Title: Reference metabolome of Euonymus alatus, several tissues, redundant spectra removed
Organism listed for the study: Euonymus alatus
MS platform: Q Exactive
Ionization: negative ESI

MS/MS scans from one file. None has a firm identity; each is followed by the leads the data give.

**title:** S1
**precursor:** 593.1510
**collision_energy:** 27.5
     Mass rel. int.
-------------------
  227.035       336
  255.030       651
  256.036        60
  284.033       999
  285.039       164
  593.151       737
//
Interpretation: Tentatively kaempferol-3-O-rutinoside, CC1OC(OCC2OC(Oc3c(-c4ccc(O)cc4)oc4cc(O)cc(O)c4c3=O)C(O)C(O)C2O)C(O)C(O)C1O or a related isomer (C27H30O15, [M-H]-). Confidence 0.66.
Peak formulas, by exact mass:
227.035 C13H7O4-
284.033 C15H8O6-•
593.151 C27H29O15- (precursor)
Ranked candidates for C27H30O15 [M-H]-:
kaempferol-3-O-rutinoside, CC1OC(OCC2OC(Oc3c(-c4ccc(O)cc4)oc4cc(O)cc(O)c4c3=O)C(O)C(O)C2O)C(O)C(O)C1O, p=0.66
Kaempferol-3-O-glucoside-3''-rhamnoside, CC1OC(OC2C(O)C(CO)OC(Oc3c(-c4ccc(O)cc4)oc4cc(O)cc(O)c4c3=O)C2O)C(O)C(O)C1O, p=0.03
Kaempferol-7-O-neohesperidoside, CC1OC(OC2C(Oc3c(-c4ccc(O)cc4)oc4cc(O)cc(O)c4c3=O)OC(CO)C(O)C2O)C(O)C(O)C1O, p=0.03
something else, p=0.28

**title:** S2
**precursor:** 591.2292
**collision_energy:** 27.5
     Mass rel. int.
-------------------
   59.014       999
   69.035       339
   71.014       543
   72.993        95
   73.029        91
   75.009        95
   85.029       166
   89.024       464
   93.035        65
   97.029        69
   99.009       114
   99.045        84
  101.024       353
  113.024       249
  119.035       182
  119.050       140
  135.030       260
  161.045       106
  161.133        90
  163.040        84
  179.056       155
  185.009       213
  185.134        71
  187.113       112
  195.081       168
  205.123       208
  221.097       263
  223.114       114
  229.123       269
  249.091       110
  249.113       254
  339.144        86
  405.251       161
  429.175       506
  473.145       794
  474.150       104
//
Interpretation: Best ion formula, uncertain: C26H39O15-. Confidence 0.59.
Peak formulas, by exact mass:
59.014 C2H3O2-
69.035 C4H5O-
71.014 C3H3O2-
72.993 C2HO3-
73.029 C3H5O2-
75.009 C2H3O3-
85.029 C4H5O2-
89.024 C3H5O3-
93.035 C6H5O-
97.029 C5H5O2-
99.009 C4H3O3-
99.045 C5H7O2-
101.024 C4H5O3-
113.024 C5H5O3-
119.035 C4H7O4-
119.050 C8H7O-
135.030 C4H7O5-
161.045 C6H9O5-
161.133 C12H17-
163.040 C9H7O3-
179.056 C6H11O6-
185.009 C7H5O6-
185.134 C14H17-
187.113 C13H15O-
205.123 C13H17O2-
223.114 C16H15O-
249.113 C14H17O4-

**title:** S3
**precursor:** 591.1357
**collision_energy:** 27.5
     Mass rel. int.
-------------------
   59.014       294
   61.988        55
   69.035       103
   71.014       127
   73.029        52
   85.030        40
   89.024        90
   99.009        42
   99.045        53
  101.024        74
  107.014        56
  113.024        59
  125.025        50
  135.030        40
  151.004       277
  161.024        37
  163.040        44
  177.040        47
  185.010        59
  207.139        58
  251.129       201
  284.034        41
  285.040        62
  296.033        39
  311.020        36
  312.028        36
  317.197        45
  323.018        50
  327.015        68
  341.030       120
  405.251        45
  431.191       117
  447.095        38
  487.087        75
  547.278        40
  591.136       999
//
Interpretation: Best ion formula, uncertain: C27H27O15-. Confidence 0.82.
Peak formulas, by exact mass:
59.014 C2H3O2-
69.035 C4H5O-
71.014 C3H3O2-
73.029 C3H5O2-
85.030 C4H5O2-
89.024 C3H5O3-
99.009 C4H3O3-
99.045 C5H7O2-
101.024 C4H5O3-
113.024 C5H5O3-
125.025 C6H5O3-
135.030 C4H7O5-
161.024 C9H5O3-
163.040 C9H7O3-
177.040 C6H9O6-
185.010 C7H5O6-
207.139 C13H19O2-
251.129 C14H19O4-
284.034 C15H8O6-•
341.030 C17H9O8-
447.095 C21H19O11-
591.136 C27H27O15- (precursor)

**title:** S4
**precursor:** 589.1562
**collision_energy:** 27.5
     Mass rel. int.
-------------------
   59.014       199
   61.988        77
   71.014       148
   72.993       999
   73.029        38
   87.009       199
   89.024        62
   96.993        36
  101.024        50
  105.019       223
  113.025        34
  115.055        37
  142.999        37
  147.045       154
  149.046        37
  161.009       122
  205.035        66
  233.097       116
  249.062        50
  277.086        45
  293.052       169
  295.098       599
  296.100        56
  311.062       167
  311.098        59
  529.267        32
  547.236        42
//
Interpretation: By mass alone: 105.019 C3H5O4-, 89.024 C3H5O3-, 87.009 C3H3O3-, 72.993 C2HO3-, 71.014 C3H3O2-, 59.014 C2H3O2-.

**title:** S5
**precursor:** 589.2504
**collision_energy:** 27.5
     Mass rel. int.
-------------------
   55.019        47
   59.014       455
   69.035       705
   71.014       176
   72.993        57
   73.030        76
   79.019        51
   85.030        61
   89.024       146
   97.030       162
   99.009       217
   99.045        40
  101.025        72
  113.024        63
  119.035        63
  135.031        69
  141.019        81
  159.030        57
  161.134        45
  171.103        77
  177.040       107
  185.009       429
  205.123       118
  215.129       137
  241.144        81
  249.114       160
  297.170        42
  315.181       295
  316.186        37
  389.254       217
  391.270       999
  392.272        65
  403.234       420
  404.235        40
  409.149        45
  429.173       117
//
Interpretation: Best ion formula, uncertain: C27H41O14-. Confidence 0.84.
Peak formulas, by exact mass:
55.019 C3H3O-
59.014 C2H3O2-
69.035 C4H5O-
71.014 C3H3O2-
72.993 C2HO3-
73.030 C3H5O2-
79.019 C5H3O-
85.030 C4H5O2-
89.024 C3H5O3-
97.030 C5H5O2-
99.009 C4H3O3-
99.045 C5H7O2-
101.025 C4H5O3-
113.024 C5H5O3-
119.035 C4H7O4-
135.031 C4H7O5-
141.019 C6H5O4-
159.030 C6H7O5-
161.134 C12H17-
171.103 C9H15O3-
177.040 C6H9O6-
185.009 C7H5O6-
205.123 C13H17O2-
215.129 C11H19O4-
241.144 C13H21O4-
249.114 C14H17O4-
389.254 C20H37O7-
403.234 C20H35O8-
Ranked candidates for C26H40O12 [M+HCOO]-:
Cinncassiol A 19-glucoside, CC1=C(C(C)COC2OC(CO)C(O)C(O)C2O)CC2(O)C3(C)CC(=O)OC4(C(O)C(C)CCC34O)C12O, p=0.09
CC1=C(C(C)COC2OC(CO)C(O)C(O)C2O)CC2(O)C3(C)CC(=O)OC4C(C)CCC3(O)C4(O)C12O, p=0.05
something else, p=0.86

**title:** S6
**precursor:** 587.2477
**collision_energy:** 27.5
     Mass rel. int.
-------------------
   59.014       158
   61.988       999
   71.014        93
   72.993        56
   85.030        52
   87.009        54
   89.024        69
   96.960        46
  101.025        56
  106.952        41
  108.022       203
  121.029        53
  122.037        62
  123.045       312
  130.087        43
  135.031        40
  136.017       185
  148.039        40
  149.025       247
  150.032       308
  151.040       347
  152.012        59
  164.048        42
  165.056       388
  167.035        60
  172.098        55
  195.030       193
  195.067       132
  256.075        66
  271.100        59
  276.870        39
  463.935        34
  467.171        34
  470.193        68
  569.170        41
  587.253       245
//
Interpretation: By mass alone: 123.045 C7H7O2-, 101.025 C4H5O3-, 89.024 C3H5O3-, 87.009 C3H3O3-, 85.030 C4H5O2-, 72.993 C2HO3-, 71.014 C3H3O2-, 59.014 C2H3O2-.

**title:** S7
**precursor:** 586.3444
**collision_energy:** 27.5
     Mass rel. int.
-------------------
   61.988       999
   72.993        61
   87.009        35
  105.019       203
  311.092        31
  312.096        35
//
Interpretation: By mass alone: 105.019 C3H5O4-, 72.993 C2HO3-.

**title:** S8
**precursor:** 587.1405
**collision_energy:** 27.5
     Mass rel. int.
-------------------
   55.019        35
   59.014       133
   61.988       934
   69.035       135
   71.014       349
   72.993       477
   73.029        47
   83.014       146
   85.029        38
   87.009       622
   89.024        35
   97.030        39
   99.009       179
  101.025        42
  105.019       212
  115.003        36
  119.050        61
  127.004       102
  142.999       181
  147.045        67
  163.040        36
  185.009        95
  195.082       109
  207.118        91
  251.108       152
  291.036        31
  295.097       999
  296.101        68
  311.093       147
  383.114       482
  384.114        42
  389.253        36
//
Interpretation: Best ion formula, uncertain: C28H27O14-. Confidence 0.65.
Peak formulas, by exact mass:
59.014 C2H3O2-
69.035 C4H5O-
71.014 C3H3O2-
72.993 C2HO3-
73.029 C3H5O2-
83.014 C4H3O2-
87.009 C3H3O3-
99.009 C4H3O3-
101.025 C4H5O3-
105.019 C3H5O4-
119.050 C8H7O-
127.004 C5H3O4-
142.999 C5H3O5-
147.045 C9H7O2-
185.009 C7H5O6-
195.082 C14H11O-
207.118 C16H15-
251.108 C17H15O2-
295.097 C18H15O4-
311.093 C18H15O5-
383.114 C21H19O7-
